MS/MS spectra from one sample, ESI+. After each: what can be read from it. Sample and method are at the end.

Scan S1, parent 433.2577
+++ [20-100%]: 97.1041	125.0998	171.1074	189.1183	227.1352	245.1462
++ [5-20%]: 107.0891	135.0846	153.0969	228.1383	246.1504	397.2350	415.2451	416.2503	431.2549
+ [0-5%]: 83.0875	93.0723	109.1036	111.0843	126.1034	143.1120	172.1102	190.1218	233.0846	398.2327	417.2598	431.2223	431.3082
Mass differences fit H2O to 415.2451, 2 H2O to 397.2350. Formula: undetermined. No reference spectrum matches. It comes off at 291 s.

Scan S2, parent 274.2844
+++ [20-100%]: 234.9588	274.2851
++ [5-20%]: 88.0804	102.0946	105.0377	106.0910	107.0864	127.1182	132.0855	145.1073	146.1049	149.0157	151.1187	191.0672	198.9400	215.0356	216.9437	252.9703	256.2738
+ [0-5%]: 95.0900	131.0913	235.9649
Mass differences fit H2O to 256.2738. Formula: undetermined. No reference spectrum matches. It comes off at 317 s.

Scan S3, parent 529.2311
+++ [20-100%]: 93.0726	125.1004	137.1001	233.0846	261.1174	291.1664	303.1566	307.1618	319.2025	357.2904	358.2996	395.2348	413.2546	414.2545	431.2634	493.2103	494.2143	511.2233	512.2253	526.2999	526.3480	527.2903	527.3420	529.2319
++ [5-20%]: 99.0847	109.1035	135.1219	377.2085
Mass differences fit H2O to 511.2233, 2 H2O to 493.2103. Formula: undetermined. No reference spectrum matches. It comes off at 311 s.

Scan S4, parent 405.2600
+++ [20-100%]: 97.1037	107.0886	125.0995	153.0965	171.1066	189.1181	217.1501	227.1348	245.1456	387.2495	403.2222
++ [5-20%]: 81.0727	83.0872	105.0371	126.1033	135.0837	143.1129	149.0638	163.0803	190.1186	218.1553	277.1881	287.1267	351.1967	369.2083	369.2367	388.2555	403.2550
Mass differences fit H2O to 387.2495, 2 H2O to 369.2367. Small ions: 83.0872 C6H11+. Formula: undetermined. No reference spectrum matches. It comes off at 280 s.

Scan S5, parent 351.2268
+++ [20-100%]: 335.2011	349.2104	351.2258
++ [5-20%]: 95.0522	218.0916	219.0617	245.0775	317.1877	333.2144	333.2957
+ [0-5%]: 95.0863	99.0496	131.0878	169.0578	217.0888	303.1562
Ion formula probably C22H32NaO2+. Another ion of the same compound would help confirm this. It comes off at 326 s.

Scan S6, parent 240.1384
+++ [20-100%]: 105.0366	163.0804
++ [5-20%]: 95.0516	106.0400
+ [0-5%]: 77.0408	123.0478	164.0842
Candidate ion formulas, none certain: C8H22N3O3S+ (score 0.09, explains 91%). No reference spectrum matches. It comes off at 274 s.

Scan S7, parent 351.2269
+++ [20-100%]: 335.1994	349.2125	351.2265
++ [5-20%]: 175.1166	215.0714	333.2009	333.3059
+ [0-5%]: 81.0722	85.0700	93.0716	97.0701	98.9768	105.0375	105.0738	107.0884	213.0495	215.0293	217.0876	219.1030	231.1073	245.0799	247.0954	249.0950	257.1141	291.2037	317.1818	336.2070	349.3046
Ion formula probably C22H32NaO2+. Another ion of the same compound would help confirm this. It comes off at 327 s.

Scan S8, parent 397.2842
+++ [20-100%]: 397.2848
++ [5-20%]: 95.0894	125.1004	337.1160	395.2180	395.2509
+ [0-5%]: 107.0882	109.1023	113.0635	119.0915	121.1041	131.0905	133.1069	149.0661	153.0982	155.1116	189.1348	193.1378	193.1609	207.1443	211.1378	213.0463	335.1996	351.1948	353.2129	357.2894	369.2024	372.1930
Small ions: 109.1023 C8H13+. Formula: undetermined. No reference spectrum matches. It comes off at 306 s.

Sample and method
Organism or sample type: Homo sapiens
MS platform: impact
Clinical group: type 1 diabetes
Material: feces
Method: C18 reverse phase, positive ESI, Bruker Maxis Impact
Extract: methanol-water (1:1)
Title: SEED Grants - - Fecal
Accession: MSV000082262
